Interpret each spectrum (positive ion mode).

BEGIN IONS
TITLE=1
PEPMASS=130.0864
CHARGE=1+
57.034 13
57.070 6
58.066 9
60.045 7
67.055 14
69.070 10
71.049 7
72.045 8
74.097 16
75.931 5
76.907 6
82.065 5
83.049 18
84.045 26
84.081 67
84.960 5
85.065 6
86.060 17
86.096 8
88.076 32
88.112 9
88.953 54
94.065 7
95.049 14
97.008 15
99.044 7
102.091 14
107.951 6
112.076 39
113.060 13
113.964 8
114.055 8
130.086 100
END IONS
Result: Ion C6H12NO2+, likely [M+H]+ of C6H11NO2; structure open. It comes off at 201 s.
Fragment ions: 130.086: precursor | 114.055: C5H8NO2+ (CH4 lost) | 113.060: C6H9O2+ (NH3 lost) | 112.076: C6H10NO+ (H2O lost) | 102.091: C5H12NO+ (CO lost) | 99.044: C5H7O2+ (CH5N lost) | 95.049: C6H7O+ (H2O + NH3 lost) | 94.065: C6H8N+ (2 H2O lost) | 88.076: C4H10NO+ (C2H2O lost) | 86.096: C5H12N+ (CO2 lost) | 86.060: C4H8NO+ (C2H4O lost) | 85.065: C5H9O+ (CH3NO lost) | 84.081: C5H10N+ (CH2O2 lost) | 84.045: C4H6NO+ (C2H6O lost) | 83.049: C5H7O+ (CH5NO lost) | 82.065: C5H8N+ (CH4O2 lost) | 74.097: C4H12N+ (C2O2 lost) | 72.045: C3H6NO+ (C3H6O lost) | 71.049: C4H7O+ (C2H5NO lost) | 69.070: C5H9+ (CH3NO2 lost) | 67.055: C5H7+ (CH5NO2 lost) | 60.045: C2H6NO+ (C4H6O lost) | 58.066: C3H8N+ (C3H4O2 lost) | 57.070: C4H9+ (C2H3NO2 lost) | 57.034: C3H5O+ (C3H7NO lost)

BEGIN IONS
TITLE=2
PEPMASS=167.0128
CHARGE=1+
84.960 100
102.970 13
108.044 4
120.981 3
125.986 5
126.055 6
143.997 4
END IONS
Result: Probably not a sample metabolite as such: calcium adduct ion, CaC5H7N2O2+. It comes off at 196 s.

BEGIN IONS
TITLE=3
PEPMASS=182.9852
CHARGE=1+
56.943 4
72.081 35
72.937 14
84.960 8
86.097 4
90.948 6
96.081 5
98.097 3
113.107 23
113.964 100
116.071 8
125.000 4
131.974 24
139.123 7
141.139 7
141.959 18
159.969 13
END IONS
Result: Likely inorganic or metal-containing ion. It comes off at 208 s.

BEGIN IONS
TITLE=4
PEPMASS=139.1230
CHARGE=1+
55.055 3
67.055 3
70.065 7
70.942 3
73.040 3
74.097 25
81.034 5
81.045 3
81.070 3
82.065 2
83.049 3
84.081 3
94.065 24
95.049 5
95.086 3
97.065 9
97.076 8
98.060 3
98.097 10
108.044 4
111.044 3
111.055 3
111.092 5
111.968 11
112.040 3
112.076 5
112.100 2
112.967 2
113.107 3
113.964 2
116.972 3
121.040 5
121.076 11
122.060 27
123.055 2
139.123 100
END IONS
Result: Best ion formula, uncertain: C8H15N2+. It comes off at 183 s.

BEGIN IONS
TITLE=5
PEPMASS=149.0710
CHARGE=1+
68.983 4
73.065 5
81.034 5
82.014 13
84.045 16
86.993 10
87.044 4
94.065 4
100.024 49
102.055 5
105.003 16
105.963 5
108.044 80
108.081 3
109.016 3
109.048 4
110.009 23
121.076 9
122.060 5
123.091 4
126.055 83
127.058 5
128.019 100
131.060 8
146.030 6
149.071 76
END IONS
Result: Composition C8H9N2O+; not identified further. A better scan would help confirm this. Much of the strong signal is not assigned to this ion. It comes off at 197 s.

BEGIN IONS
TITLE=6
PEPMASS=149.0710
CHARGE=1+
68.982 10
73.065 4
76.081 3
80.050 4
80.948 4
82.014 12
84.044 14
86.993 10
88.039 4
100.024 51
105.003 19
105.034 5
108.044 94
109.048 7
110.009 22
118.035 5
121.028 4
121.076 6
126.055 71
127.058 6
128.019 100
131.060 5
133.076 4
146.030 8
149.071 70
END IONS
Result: Composition C8H9N2O+; not identified further. A better scan would help confirm this. Much of the strong signal is not assigned to this ion. It comes off at 209 s.

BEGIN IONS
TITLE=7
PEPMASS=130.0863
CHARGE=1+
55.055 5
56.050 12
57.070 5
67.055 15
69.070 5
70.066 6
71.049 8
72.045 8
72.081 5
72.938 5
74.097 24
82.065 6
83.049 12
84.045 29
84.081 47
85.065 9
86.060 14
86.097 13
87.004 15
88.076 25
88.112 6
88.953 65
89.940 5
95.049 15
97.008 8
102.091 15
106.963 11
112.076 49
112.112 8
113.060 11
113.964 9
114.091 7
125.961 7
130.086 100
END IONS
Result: Ion C6H12NO2+, likely [M+H]+ of C6H11NO2; structure open. It comes off at 184 s.
Fragment ions: 130.086: precursor | 113.060: C6H9O2+ (NH3 lost) | 112.076: C6H10NO+ (H2O lost) | 102.091: C5H12NO+ (CO lost) | 95.049: C6H7O+ (H2O + NH3 lost) | 88.076: C4H10NO+ (C2H2O lost) | 86.097: C5H12N+ (CO2 lost) | 86.060: C4H8NO+ (C2H4O lost) | 85.065: C5H9O+ (CH3NO lost) | 84.081: C5H10N+ (CH2O2 lost) | 84.045: C4H6NO+ (C2H6O lost) | 83.049: C5H7O+ (CH5NO lost) | 82.065: C5H8N+ (CH4O2 lost) | 74.097: C4H12N+ (C2O2 lost) | 72.081: C4H10N+ (C2H2O2 lost) | 72.045: C3H6NO+ (C3H6O lost) | 71.049: C4H7O+ (C2H5NO lost) | 70.066: C4H8N+ (C2H4O2 lost) | 69.070: C5H9+ (CH3NO2 lost) | 67.055: C5H7+ (CH5NO2 lost) | 57.070: C4H9+ (C2H3NO2 lost) | 56.050: C3H6N+ (C3H6O2 lost) | 55.055: C4H7+ (C2H5NO2 lost)

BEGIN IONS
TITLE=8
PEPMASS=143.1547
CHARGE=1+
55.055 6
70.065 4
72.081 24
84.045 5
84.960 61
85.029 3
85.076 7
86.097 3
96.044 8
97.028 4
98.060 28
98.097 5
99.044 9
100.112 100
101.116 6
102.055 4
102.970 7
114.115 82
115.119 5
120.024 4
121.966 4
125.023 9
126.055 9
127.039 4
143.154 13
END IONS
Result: Ion C8H19N2+, likely [M+H]+ of C8H18N2; structure open. It comes off at 193 s.
Fragment ions: 143.154: precursor | 100.112: C6H14N+ (C2H5N lost) | 98.097: C6H12N+ (C2H7N lost) | 85.076: C4H9N2+ (C4H10 lost) | 72.081: C4H10N+ (C4H9N lost) | 55.055: C4H7+ (C4H12N2 lost)

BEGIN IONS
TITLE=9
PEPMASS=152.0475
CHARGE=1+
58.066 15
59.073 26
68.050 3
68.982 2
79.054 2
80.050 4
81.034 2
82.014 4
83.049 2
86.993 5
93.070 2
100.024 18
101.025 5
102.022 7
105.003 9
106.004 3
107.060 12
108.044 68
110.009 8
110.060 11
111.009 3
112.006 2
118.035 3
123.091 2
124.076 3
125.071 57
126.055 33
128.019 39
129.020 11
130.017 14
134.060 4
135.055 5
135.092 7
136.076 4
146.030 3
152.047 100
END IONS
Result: Small ions: 108.044 C6H6NO+, 80.050 C5H6N+, 58.066 C3H8N+. It comes off at 186 s.

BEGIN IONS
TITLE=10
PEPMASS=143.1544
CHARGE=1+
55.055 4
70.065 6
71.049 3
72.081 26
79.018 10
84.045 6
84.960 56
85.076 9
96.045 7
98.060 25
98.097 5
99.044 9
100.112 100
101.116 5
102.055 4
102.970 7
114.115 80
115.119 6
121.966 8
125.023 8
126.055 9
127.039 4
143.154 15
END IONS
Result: Ion C8H19N2+, likely [M+H]+ of C8H18N2; structure open. It comes off at 215 s.
Fragment ions: 143.154: precursor | 100.112: C6H14N+ (C2H5N lost) | 98.097: C6H12N+ (C2H7N lost) | 85.076: C4H9N2+ (C4H10 lost) | 72.081: C4H10N+ (C4H9N lost) | 70.065: C4H8N+ (C4H11N lost)

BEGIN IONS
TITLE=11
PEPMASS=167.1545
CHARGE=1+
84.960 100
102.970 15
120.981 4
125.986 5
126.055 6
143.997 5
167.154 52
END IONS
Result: Best ion formula, uncertain: C10H19N2+. This spectrum alone may not be enough to confirm it. Much of the strong signal is not assigned to this ion. It comes off at 198 s.

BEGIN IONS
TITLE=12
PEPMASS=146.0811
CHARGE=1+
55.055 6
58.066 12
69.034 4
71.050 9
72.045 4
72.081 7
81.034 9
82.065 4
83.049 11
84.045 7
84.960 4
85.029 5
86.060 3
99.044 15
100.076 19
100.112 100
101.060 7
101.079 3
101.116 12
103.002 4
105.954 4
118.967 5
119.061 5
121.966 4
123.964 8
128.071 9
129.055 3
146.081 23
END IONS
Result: Composition C6H12NO3+; not identified further. Much of the strong signal is not assigned to this ion. It comes off at 201 s.

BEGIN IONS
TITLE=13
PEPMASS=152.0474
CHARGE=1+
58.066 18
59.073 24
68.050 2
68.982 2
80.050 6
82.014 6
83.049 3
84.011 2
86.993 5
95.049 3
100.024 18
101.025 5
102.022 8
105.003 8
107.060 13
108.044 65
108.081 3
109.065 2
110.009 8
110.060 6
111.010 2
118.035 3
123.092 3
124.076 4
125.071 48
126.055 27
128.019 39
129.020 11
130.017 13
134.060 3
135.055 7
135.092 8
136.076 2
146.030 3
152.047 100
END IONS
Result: Best ion formula, uncertain: C6H11KNO+. This ion alone may not settle the call. Much of the strong signal is not assigned to this ion. It comes off at 202 s.

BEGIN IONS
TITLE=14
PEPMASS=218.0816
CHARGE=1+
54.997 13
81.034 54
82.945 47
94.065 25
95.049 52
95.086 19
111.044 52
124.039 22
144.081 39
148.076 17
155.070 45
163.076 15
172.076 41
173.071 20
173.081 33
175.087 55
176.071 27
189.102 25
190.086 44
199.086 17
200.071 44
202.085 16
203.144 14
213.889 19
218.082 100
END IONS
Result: Best ion formula, uncertain: C12H12NO3+. It comes off at 212 s.
Fragment ions: 218.082: precursor | 200.071: C12H10NO2+ (H2O lost) | 190.086: C11H12NO2+ (CO lost) | 176.071: C10H10NO2+ (C2H2O lost) | 172.076: C11H10NO+ (CH2O2 lost) | 163.076: C10H11O2+ (C2HNO lost) | 148.076: C9H10NO+ (C3H2O2 lost) | 144.081: C10H10N+ (C2H2O3 lost) | 124.039: C6H6NO2+ (C6H6O lost) | 111.044: C6H7O2+ | 95.049: C6H7O+ | 94.065: C6H8N+ | 81.034: C5H5O+

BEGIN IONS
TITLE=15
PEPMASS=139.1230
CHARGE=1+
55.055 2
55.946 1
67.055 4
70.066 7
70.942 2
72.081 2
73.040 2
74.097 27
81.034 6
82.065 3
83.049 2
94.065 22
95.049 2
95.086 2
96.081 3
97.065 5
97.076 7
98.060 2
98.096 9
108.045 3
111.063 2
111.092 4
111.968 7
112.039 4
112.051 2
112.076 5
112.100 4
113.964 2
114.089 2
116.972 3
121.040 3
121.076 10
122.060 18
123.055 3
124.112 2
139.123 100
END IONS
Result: Best ion formula, uncertain: C8H15N2+. It comes off at 197 s.
Fragment ions: 139.123: precursor | 111.092: C6H11N2+ (C2H4 lost) | 98.096: C6H12N+ (C2H3N lost) | 97.076: C5H9N2+ (C3H6 lost) | 96.081: C6H10N+ (C2H5N lost) | 95.086: C7H11+ (CH4N2 lost) | 94.065: C6H8N+ (C2H7N lost) | 82.065: C5H8N+ (C3H7N lost) | 74.097: C4H12N+ (C4H3N lost) | 72.081: C4H10N+ (C4H5N lost) | 70.066: C4H8N+ (C4H7N lost) | 67.055: C5H7+ (C3H8N2 lost) | 55.055: C4H7+ (C4H8N2 lost)

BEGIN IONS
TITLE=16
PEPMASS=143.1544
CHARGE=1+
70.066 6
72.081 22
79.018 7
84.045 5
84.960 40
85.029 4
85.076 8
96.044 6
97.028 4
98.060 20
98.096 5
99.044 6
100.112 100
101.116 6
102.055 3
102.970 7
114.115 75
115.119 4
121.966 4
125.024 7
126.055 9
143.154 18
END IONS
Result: Ion C8H19N2+, likely [M+H]+ of C8H18N2; structure open. It comes off at 204 s.
Fragment ions: 143.154: precursor | 100.112: C6H14N+ (C2H5N lost) | 98.096: C6H12N+ (C2H7N lost) | 85.076: C4H9N2+ (C4H10 lost) | 72.081: C4H10N+ (C4H9N lost) | 70.066: C4H8N+ (C4H11N lost)

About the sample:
Source: Homo sapiens
Mass spectrometer: Q Exactive
Study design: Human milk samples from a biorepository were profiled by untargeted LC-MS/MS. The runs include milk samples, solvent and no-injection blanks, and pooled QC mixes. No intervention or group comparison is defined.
Material: human milk
Tags: Human milk, Breastmilk
